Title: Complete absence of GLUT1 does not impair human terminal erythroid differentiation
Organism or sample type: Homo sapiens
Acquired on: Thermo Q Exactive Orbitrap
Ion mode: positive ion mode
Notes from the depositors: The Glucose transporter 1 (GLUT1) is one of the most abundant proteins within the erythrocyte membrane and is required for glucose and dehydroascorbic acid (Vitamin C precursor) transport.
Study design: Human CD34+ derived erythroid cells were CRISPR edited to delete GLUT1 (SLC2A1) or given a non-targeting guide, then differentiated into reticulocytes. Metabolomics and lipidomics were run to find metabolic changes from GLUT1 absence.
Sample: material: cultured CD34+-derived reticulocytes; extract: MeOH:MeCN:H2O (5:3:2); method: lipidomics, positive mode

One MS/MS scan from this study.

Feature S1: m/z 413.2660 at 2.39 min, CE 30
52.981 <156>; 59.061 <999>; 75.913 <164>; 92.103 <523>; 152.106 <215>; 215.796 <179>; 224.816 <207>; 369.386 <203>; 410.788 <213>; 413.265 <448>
Composition C24H38NaO4+; not identified further. A better scan would help confirm this. Some main peaks are unassigned, so the spectrum may be mixed.
